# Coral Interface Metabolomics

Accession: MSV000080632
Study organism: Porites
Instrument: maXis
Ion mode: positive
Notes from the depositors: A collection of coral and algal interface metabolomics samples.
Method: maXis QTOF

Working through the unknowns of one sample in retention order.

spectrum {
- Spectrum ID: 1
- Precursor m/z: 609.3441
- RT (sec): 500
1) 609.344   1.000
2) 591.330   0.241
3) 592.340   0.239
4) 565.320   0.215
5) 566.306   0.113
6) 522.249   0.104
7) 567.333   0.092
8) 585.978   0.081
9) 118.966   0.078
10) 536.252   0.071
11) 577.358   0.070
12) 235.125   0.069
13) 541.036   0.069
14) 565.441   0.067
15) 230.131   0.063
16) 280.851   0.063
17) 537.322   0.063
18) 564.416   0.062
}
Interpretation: Ion formula probably C37H45N4O4+.

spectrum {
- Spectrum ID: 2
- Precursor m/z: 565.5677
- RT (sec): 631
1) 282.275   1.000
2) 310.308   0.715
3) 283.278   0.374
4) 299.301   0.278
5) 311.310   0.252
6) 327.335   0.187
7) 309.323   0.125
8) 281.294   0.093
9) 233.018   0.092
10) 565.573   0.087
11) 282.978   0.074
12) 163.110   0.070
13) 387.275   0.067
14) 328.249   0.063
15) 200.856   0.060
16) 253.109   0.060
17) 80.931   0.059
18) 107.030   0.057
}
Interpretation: Ion formula probably C36H73N2O2+. Much of the strong signal is not assigned to this ion.

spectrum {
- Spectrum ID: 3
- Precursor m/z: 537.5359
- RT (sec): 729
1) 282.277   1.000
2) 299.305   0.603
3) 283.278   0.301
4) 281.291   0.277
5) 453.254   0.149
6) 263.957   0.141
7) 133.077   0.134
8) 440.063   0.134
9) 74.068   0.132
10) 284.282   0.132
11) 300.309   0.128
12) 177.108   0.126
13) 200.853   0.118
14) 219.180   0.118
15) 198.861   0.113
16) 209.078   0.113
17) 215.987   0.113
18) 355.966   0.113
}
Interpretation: C34H69N2O2+; most likely C34H68N2O2 as [M+H]+. No structure assigned. Much of the strong signal is not assigned to this ion.
